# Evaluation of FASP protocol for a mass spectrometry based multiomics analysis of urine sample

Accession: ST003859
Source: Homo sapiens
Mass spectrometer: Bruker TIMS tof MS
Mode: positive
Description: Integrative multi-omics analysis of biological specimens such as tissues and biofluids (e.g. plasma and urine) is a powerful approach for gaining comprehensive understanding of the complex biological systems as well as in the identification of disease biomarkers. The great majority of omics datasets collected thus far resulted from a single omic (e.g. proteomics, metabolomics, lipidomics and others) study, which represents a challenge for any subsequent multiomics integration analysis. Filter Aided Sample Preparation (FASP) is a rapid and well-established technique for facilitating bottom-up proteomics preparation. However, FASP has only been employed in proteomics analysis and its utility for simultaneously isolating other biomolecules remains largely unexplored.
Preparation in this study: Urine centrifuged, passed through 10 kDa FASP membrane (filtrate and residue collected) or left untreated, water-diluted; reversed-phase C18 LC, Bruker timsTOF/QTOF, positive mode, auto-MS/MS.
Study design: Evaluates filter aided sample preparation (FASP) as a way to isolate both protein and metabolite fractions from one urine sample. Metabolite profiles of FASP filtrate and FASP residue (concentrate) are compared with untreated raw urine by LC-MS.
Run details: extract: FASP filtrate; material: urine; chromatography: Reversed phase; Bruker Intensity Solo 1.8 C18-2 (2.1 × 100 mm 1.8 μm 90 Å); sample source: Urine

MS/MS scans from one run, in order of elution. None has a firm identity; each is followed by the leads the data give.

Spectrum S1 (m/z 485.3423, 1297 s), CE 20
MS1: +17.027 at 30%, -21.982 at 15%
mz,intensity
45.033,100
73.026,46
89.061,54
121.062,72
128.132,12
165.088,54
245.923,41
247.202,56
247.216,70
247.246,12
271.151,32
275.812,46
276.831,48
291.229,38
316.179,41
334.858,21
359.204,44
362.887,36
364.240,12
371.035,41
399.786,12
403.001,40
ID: Ion formula probably C27H49O7+. Some main peaks are unassigned, so the spectrum may be mixed.

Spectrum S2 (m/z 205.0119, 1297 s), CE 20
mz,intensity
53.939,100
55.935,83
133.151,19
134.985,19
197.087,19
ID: Likely inorganic or metal-containing ion. Confidence 0.65.

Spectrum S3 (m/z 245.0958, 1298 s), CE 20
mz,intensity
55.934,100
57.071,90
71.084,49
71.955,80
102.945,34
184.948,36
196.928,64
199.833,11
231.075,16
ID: By mass alone: 71.084 C5H11+, 57.071 C4H9+. The spectrum may be mixed.
